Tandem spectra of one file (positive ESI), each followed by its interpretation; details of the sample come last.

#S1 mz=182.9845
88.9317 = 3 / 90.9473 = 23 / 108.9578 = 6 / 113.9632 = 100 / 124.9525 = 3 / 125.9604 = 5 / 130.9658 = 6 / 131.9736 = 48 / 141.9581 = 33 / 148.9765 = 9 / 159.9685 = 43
Likely inorganic or metal-containing ion. Confidence 0.80. Elutes at 2.3 min.

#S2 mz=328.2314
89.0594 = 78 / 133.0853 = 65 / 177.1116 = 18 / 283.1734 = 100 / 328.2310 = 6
Tentatively CCOCCOCCOCCOCCOCCOCCO (C14H30O7, [M+NH4]+). Likely class: Organooxygen compounds. Confidence 0.63. Elutes at 2.9 min.
Possible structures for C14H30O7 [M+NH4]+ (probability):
CCOCCOCCOCCOCCOCCOCCO 0.63
not listed 0.37
Peak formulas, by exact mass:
89.0594: C4H9O2+
133.0853: C6H13O3+ (loss of C8H21NO4)
177.1116: C8H17O4+ (loss of C6H17NO3)
283.1734: C12H27O7+ (loss of C2H7N)
328.2310: C14H34NO7+ (precursor)

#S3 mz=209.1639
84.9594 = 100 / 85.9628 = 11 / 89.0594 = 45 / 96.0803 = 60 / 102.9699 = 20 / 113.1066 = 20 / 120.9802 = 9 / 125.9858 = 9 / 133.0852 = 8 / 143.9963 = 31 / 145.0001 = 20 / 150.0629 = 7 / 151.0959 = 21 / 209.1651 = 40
Ion formula C12H21N2O+; adduct and structure open. Another ion of the same compound would help confirm this. Some main peaks are unassigned, so the spectrum may be mixed. Elutes at 2.4 min.

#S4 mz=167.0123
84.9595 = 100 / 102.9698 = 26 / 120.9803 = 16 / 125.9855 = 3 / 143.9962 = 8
Likely inorganic or metal-containing ion. Confidence 0.80. Elutes at 1.7 min.

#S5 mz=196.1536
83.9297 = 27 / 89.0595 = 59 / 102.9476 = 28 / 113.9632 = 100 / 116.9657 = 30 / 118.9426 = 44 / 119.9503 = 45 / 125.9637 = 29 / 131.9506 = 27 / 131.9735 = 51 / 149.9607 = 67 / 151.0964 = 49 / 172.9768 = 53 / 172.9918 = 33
Tentative composition C8H22NO4+. This scan alone may not settle the call. Some main peaks are unassigned, so the spectrum may be mixed. Elutes at 0.9 min.

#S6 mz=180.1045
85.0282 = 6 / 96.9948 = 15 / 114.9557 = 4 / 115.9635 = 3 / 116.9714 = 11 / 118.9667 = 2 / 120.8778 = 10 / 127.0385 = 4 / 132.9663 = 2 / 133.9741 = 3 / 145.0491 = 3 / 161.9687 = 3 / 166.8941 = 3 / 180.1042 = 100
Unknown. Elutes at 0.7 min.

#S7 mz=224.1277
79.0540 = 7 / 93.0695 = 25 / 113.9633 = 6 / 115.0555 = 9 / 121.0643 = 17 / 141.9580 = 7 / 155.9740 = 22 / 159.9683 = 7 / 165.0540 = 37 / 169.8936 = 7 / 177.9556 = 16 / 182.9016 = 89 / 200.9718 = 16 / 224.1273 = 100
Ion formula C12H18NO3+; adduct and structure open. This scan alone may not settle the call. Elutes at 0.7 min.

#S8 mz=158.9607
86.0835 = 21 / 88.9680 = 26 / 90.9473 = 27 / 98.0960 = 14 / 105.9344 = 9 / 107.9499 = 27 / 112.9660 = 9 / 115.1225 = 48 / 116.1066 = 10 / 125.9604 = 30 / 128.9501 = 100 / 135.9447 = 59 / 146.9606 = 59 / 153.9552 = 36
Likely inorganic or metal-containing ion. Confidence 0.80. Elutes at 0.5 min.

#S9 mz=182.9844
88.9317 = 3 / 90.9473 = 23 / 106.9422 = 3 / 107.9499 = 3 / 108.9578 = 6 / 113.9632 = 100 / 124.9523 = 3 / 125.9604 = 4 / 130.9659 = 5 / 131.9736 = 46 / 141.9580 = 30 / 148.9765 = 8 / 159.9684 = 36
Probably not a sample metabolite as such: iron adduct ion, FeC5H7N2O2+. Confidence 0.91. Elutes at 1.5 min.

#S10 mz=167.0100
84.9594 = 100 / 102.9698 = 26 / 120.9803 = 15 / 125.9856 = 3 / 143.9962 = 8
Probably not a sample metabolite as such: calcium adduct ion, CaC3H8N2O2Na+. Confidence 0.86. Elutes at 0.5 min.

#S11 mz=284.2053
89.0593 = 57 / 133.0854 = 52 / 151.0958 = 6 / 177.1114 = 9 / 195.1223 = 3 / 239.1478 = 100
Tentatively 3,6,9,12,15-Pentaoxaheptadecan-1-ol, CCOCCOCCOCCOCCOCCO (C12H26O6, [M+NH4]+). Confidence 0.55. Elutes at 2.4 min.
Possible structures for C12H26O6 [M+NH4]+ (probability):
3,6,9,12,15-Pentaoxaheptadecan-1-ol, CCOCCOCCOCCOCCOCCO 0.55
not listed 0.45
Peak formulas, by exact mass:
89.0593: C4H9O2+ (loss of C8H21NO4)
133.0854: C6H13O3+ (loss of C6H17NO3)
151.0958: C6H15O4+ (loss of C6H15NO2)
239.1478: C10H23O6+ (loss of C2H7N)

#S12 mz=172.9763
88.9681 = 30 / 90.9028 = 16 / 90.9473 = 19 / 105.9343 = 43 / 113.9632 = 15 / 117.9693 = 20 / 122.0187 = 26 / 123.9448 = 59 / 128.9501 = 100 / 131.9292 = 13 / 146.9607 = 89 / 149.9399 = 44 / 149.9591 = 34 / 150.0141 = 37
Likely inorganic or metal-containing ion. Confidence 0.80. Elutes at 0.8 min.

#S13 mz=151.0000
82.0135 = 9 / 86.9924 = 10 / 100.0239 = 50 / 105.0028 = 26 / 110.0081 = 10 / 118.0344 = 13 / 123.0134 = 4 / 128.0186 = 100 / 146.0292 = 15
Probably not a sample metabolite as such: magnesium adduct ion, MgC3H8O3Cl+. Confidence 0.51. Elutes at 0.7 min.

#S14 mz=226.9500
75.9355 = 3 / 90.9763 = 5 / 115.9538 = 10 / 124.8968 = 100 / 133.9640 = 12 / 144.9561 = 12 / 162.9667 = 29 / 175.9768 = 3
Likely inorganic or metal-containing ion. Confidence 0.80. Elutes at 0.7 min.

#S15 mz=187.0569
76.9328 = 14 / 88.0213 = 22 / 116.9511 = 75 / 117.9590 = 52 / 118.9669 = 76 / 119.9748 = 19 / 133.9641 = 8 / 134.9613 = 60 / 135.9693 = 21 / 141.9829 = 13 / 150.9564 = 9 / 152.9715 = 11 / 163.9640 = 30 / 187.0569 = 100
Tentative composition C6H12NaO5+. This spectrum alone may not be enough to confirm it. Some main peaks are unassigned, so the spectrum may be mixed. Elutes at 0.9 min.

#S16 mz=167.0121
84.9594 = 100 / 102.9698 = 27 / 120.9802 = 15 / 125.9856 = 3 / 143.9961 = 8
Likely inorganic or metal-containing ion. Confidence 0.80. Elutes at 2.9 min.

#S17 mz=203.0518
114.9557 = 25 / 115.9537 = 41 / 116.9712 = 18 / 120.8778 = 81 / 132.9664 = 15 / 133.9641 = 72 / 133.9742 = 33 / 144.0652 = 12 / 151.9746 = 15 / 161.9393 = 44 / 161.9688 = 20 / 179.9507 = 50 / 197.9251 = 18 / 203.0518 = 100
No annotation. Elutes at 0.7 min.

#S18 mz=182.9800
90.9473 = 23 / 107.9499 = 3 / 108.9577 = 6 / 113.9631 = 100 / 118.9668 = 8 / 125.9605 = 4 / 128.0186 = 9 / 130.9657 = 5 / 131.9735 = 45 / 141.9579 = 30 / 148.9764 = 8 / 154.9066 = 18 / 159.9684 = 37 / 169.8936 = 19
Likely inorganic or metal-containing ion. Confidence 0.80. Elutes at 0.7 min.

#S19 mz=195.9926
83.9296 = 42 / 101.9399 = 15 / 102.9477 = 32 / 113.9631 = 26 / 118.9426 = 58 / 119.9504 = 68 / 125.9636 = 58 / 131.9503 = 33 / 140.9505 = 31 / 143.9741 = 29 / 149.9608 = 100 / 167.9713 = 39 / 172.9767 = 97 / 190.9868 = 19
Likely inorganic or metal-containing ion. Confidence 0.80. Elutes at 0.5 min.

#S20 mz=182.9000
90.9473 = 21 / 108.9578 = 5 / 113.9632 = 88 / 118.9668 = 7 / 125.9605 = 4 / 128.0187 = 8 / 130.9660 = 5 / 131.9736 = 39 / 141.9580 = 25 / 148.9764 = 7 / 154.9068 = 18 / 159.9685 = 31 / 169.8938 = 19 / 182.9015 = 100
Likely inorganic or metal-containing ion. Confidence 0.80. Elutes at 0.7 min.

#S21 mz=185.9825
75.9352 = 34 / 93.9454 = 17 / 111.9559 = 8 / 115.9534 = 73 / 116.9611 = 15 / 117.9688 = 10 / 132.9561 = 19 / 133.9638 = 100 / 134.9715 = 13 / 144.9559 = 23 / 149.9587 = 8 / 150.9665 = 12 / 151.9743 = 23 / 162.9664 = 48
Likely inorganic or metal-containing ion. Confidence 0.80. Elutes at 0.6 min.

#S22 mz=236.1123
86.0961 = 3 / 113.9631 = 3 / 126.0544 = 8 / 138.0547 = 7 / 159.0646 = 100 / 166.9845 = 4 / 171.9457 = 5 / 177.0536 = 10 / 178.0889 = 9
Likely triacetin, CC(=O)OCC(COC(C)=O)OC(C)=O (C9H14O6, [M+NH4]+). Confidence 0.75. Elutes at 0.7 min.
Possible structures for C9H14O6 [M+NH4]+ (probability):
triacetin, CC(=O)OCC(COC(C)=O)OC(C)=O 0.75
not listed 0.25
Peak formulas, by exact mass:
159.0646: C7H11O4+ (loss of C2H7NO2)

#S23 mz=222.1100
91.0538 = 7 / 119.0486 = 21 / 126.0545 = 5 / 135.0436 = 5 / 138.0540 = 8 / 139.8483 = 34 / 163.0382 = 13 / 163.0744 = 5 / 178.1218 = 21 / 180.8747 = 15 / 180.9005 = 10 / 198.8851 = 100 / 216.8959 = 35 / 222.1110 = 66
Low-mass fragments fit 138.0540 C7H8NO2+. Elutes at 0.7 min.

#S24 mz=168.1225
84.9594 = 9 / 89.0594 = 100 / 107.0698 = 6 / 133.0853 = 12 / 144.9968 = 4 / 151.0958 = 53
Likely Triethylene glycol, OCCOCCOCCO (C6H14O4, [M+NH4]+). Likely class: Organooxygen compounds. Confidence 0.81. Elutes at 0.9 min.
Possible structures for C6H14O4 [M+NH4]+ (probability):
Triethylene glycol, OCCOCCOCCO 0.81
not listed 0.19
Peak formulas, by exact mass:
89.0594: C4H9O2+ (loss of C2H9NO2)
107.0698: C4H11O3+ (loss of C2H7NO)
133.0853: C6H13O3+ (loss of H2O + NH3)
151.0958: C6H15O4+ (loss of NH3)

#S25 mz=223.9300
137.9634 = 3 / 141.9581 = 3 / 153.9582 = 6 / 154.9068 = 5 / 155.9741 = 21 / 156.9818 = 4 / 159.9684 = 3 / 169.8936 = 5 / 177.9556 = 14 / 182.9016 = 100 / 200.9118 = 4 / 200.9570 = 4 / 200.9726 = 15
Likely inorganic or metal-containing ion. Confidence 0.80. Elutes at 0.6 min.

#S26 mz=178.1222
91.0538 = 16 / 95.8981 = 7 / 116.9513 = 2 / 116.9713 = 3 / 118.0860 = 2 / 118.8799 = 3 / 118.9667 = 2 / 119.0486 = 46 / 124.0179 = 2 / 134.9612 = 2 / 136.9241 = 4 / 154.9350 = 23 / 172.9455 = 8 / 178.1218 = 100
Tentative composition C11H16NO+. Confidence 0.83. Elutes at 0.7 min.
Peak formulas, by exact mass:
91.0538: C7H7+ (loss of C4H9NO)
119.0486: C8H7O+ (loss of C3H9N)
178.1218: C11H16NO+ (precursor)

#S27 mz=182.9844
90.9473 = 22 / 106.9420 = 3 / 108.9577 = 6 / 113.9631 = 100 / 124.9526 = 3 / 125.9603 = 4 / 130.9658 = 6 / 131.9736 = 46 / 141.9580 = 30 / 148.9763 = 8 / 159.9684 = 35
Probably not a sample metabolite as such: iron adduct ion, FeC5H7N2O2+. Confidence 0.91. Elutes at 0.5 min.

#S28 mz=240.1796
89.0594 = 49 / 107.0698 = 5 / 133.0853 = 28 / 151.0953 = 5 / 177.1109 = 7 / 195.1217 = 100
Likely 3,6,9,12-Tetraoxatetradecan-1-ol, CCOCCOCCOCCOCCO (C10H22O5, [M+NH4]+). Confidence 0.73. Elutes at 1.3 min.
Possible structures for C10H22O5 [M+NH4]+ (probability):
3,6,9,12-Tetraoxatetradecan-1-ol, CCOCCOCCOCCOCCO 0.73
not listed 0.27
Peak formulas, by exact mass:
89.0594: C4H9O2+ (loss of C6H17NO3)
107.0698: C4H11O3+ (loss of C6H15NO2)
151.0953: C6H15O4+ (loss of C4H11NO)
177.1109: C8H17O4+ (loss of C2H9NO)
195.1217: C8H19O5+ (loss of C2H7N)

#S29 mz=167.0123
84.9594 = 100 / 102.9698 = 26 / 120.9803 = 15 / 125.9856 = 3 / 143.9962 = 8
Likely inorganic or metal-containing ion. Confidence 0.80. Elutes at 0.7 min.

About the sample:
Source given for the study: environmental samples
MS platform: Q Exactive
Study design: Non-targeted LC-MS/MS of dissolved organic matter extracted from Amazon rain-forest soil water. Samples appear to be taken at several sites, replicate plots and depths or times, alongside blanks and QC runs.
Extract: solid phase extraction (PPL), methanol
Setting: Amazon rain-forest soil
Material: soil dissolved organic matter
Method: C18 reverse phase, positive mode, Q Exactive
Study: Soil DOM
Keywords: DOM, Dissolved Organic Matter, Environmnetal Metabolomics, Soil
